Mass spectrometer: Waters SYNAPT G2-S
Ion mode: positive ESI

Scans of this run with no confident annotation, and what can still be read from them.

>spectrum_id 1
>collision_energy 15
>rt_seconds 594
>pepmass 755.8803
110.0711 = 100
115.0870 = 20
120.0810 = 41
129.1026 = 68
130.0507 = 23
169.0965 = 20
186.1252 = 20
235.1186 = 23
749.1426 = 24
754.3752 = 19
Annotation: By mass alone: 130.0507 C5H8NO3+, 129.1026 C6H13N2O+, 120.0810 C8H10N+, 115.0870 C5H11N2O+, 110.0711 C5H8N3+. Possible markers: 120.0810 (phenylalanine immonium), 110.0711 (histidine immonium). No confident formula. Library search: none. The spectrum may be mixed.

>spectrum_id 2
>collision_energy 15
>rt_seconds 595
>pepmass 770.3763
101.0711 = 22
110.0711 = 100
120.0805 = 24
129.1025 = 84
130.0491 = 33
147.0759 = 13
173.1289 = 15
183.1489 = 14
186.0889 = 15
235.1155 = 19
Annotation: By mass alone: 147.0759 C5H11N2O3+, 120.0805 C8H10N+, 110.0711 C5H8N3+, 101.0711 C4H9N2O+. Possible markers: 120.0805 (phenylalanine immonium), 110.0711 (histidine immonium). No confident formula. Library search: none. The spectrum may be mixed.

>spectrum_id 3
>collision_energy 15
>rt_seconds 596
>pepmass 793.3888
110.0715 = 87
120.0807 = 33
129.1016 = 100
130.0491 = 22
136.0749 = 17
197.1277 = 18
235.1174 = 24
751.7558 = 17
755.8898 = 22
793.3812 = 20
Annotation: By mass alone: 120.0807 C8H10N+. Possible markers: 120.0807 (phenylalanine immonium). No confident formula. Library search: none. The spectrum may be mixed.

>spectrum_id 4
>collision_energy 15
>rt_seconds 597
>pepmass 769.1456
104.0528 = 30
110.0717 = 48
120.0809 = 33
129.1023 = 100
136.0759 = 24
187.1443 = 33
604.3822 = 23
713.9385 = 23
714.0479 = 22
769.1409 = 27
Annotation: By mass alone: 120.0809 C8H10N+. Possible markers: 120.0809 (phenylalanine immonium). No confident formula. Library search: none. The spectrum may be mixed.

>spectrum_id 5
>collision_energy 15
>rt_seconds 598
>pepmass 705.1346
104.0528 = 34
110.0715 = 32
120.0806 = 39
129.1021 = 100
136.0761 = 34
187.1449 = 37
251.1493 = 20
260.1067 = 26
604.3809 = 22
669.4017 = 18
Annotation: By mass alone: 136.0761 C8H10NO+, 120.0806 C8H10N+. Possible markers: 136.0761 (tyrosine immonium), 120.0806 (phenylalanine immonium). No confident formula. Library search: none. The spectrum may be mixed.

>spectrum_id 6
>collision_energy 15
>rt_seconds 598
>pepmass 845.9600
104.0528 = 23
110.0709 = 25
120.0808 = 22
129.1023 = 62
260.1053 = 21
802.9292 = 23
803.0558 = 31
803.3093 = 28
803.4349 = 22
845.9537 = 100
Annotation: By mass alone: 120.0808 C8H10N+, 110.0709 C5H8N3+. Possible markers: 120.0808 (phenylalanine immonium), 110.0709 (histidine immonium). No confident formula. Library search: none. The spectrum may be mixed.

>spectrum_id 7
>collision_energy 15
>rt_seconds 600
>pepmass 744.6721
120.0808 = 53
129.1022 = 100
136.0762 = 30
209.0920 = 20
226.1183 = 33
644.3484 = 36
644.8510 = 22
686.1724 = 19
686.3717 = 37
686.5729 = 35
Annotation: By mass alone: 136.0762 C8H10NO+, 120.0808 C8H10N+. Possible markers: 136.0762 (tyrosine immonium), 120.0808 (phenylalanine immonium). No confident formula. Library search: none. The spectrum may be mixed.

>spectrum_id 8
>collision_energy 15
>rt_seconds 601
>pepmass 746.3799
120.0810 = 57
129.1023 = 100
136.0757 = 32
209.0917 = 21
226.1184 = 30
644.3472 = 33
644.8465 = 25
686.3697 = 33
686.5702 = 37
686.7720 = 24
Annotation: By mass alone: 120.0810 C8H10N+. Possible markers: 120.0810 (phenylalanine immonium). No confident formula. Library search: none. The spectrum may be mixed.

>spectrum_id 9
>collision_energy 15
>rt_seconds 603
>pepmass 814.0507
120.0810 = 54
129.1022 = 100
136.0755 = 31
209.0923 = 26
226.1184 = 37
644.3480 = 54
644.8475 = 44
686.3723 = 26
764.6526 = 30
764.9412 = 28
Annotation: By mass alone: 120.0810 C8H10N+. Possible markers: 120.0810 (phenylalanine immonium). No confident formula. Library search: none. The spectrum may be mixed.

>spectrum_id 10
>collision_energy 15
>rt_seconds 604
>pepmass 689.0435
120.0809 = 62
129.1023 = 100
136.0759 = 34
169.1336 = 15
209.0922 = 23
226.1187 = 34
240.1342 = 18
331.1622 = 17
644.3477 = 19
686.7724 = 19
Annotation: By mass alone: 120.0809 C8H10N+. Possible markers: 120.0809 (phenylalanine immonium). No confident formula. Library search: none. The spectrum may be mixed.

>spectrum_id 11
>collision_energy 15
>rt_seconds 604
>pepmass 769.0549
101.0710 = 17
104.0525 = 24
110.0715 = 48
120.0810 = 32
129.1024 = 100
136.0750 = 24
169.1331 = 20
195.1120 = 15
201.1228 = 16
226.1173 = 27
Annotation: By mass alone: 120.0810 C8H10N+, 101.0710 C4H9N2O+. Possible markers: 120.0810 (phenylalanine immonium). No confident formula. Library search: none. The spectrum may be mixed.

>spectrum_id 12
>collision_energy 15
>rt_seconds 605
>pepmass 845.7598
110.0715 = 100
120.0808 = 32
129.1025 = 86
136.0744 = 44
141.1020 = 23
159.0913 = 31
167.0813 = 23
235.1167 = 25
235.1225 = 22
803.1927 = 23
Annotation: By mass alone: 159.0913 C10H11N2+, 120.0808 C8H10N+. Possible markers: 159.0913 (tryptophan immonium), 120.0808 (phenylalanine immonium). No confident formula. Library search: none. The spectrum may be mixed.

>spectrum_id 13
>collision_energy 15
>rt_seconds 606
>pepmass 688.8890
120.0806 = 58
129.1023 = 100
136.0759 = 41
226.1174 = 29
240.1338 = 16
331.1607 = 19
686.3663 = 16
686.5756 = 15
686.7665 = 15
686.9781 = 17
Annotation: By mass alone: 120.0806 C8H10N+. Possible markers: 120.0806 (phenylalanine immonium). No confident formula. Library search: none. The spectrum may be mixed.

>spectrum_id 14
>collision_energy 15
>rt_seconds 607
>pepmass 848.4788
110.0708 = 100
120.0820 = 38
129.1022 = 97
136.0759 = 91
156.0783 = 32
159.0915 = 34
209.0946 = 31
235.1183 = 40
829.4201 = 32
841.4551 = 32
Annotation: By mass alone: 159.0915 C10H11N2+, 110.0708 C5H8N3+. Possible markers: 159.0915 (tryptophan immonium), 110.0708 (histidine immonium). No confident formula. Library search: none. The spectrum may be mixed.

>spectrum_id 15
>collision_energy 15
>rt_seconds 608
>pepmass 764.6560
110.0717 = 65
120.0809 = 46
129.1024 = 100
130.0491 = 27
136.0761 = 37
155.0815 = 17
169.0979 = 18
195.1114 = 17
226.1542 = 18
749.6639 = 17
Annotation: By mass alone: 136.0761 C8H10NO+, 120.0809 C8H10N+. Possible markers: 136.0761 (tyrosine immonium), 120.0809 (phenylalanine immonium). No confident formula. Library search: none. The spectrum may be mixed.

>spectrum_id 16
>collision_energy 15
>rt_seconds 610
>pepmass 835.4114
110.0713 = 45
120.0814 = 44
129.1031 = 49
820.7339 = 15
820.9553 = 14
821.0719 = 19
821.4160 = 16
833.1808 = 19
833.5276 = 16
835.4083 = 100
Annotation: By mass alone: 129.1031 C6H13N2O+, 120.0814 C8H10N+. Possible markers: 120.0814 (phenylalanine immonium). No confident formula. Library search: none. The spectrum may be mixed.

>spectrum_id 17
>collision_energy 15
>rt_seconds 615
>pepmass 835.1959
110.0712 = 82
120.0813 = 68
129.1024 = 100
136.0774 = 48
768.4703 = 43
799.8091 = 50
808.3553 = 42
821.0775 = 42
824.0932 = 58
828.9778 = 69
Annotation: By mass alone: 120.0813 C8H10N+. Possible markers: 120.0813 (phenylalanine immonium). No confident formula. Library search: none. The spectrum may be mixed.

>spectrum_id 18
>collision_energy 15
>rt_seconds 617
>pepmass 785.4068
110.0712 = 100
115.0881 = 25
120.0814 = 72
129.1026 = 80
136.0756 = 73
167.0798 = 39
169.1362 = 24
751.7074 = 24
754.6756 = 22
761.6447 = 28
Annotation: By mass alone: 120.0814 C8H10N+. Possible markers: 120.0814 (phenylalanine immonium). No confident formula. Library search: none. The spectrum may be mixed.

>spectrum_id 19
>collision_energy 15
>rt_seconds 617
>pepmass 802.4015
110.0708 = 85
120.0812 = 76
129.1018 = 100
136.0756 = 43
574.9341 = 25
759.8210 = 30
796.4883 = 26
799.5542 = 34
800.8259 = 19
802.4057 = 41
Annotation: By mass alone: 120.0812 C8H10N+, 110.0708 C5H8N3+. Possible markers: 120.0812 (phenylalanine immonium), 110.0708 (histidine immonium). No confident formula. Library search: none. The spectrum may be mixed.

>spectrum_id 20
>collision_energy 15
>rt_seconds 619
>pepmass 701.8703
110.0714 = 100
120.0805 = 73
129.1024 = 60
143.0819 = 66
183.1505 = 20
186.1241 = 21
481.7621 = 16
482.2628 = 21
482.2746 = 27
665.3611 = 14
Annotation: By mass alone: 120.0805 C8H10N+. Possible markers: 120.0805 (phenylalanine immonium). No confident formula. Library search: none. The spectrum may be mixed.

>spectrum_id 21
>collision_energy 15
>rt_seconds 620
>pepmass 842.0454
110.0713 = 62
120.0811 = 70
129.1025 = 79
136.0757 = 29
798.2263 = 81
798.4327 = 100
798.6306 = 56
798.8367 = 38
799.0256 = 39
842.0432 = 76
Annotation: By mass alone: 120.0811 C8H10N+. Possible markers: 120.0811 (phenylalanine immonium). No confident formula. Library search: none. The spectrum may be mixed.

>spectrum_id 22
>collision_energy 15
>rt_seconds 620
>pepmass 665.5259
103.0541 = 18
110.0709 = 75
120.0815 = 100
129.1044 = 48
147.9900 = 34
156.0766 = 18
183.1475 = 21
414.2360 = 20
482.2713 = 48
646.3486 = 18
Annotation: By mass alone: 156.0766 C6H10N3O2+, 120.0815 C8H10N+, 110.0709 C5H8N3+, 103.0541 C8H7+. Possible markers: 120.0815 (phenylalanine immonium), 110.0709 (histidine immonium). No confident formula. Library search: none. The spectrum may be mixed.

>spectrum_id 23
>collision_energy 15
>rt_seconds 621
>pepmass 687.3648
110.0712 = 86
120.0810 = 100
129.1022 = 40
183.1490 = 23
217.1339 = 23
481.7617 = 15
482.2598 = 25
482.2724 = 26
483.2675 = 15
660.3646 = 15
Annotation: By mass alone: 120.0810 C8H10N+. Possible markers: 120.0810 (phenylalanine immonium). No confident formula. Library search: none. The spectrum may be mixed.

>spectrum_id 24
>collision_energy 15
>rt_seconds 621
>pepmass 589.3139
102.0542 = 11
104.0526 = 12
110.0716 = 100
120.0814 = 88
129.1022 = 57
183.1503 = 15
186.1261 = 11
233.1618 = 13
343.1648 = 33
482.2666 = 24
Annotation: By mass alone: 120.0814 C8H10N+, 102.0542 C4H8NO2+. Possible markers: 120.0814 (phenylalanine immonium). No confident formula. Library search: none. The spectrum may be mixed.

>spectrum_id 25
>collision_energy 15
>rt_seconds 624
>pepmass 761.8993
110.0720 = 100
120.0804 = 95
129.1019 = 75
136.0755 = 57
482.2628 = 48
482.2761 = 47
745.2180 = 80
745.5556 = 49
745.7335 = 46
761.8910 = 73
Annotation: By mass alone: 120.0804 C8H10N+. Possible markers: 120.0804 (phenylalanine immonium). No confident formula. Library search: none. The spectrum may be mixed.

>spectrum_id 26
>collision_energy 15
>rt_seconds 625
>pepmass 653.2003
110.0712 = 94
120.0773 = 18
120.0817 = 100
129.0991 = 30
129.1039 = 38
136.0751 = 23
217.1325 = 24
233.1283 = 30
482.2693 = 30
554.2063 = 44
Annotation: By mass alone: 120.0817 C8H10N+, 110.0712 C5H8N3+. Possible markers: 120.0817 (phenylalanine immonium), 110.0712 (histidine immonium). No confident formula. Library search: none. The spectrum may be mixed.

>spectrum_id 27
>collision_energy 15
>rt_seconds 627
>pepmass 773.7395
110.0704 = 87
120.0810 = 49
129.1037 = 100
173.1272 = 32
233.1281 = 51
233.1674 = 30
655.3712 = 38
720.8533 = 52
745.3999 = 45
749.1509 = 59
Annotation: By mass alone: 120.0810 C8H10N+. Possible markers: 120.0810 (phenylalanine immonium). No confident formula. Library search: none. The spectrum may be mixed.

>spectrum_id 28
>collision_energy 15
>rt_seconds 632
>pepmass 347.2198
105.0693 = 99 [C8H9+]
121.0638 = 44
131.0856 = 62 [C10H11+]
145.1010 = 70 [C11H13+]
155.0855 = 45 [C12H11+]
157.1015 = 45 [C12H13+]
161.0957 = 47 [C11H13O+]
163.1114 = 44 [C11H15O+]
173.0961 = 100 [C12H13O+]
347.2216 = 65 [precursor]
Annotation: Likely formula C21H30O4 ([M+H]+, ion C21H31O4+). Likely class: Steroids and steroid derivatives. Estimated probability 0.88.
Chance of each structure for C21H30O4 [M+H]+: 0.12 CC(=O)C1(O)CCC2C3CC=C4CC(=O)CCC4(C)C3C(O)CC21C; 0.06 CC(=O)C1(O)CCC2C3C(=O)C=C4CC(O)CCC4(C)C3CCC21C; 0.05 CC(=O)C1CCC2C3C(=O)C=C4CC(O)CCC4(C)C3C(O)CC12C; 0.77 none of these

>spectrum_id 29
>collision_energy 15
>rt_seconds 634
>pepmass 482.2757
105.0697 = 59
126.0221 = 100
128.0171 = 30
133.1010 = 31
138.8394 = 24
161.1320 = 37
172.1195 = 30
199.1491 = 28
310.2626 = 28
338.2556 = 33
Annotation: By mass alone: 161.1320 C12H17+, 133.1010 C10H13+, 105.0697 C8H9+. No confident formula. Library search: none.

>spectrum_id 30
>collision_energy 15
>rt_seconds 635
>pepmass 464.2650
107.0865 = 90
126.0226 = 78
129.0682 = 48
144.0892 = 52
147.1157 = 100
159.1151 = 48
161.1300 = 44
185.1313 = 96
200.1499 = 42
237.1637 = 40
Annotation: By mass alone: 107.0865 C8H11+. No confident formula. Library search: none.
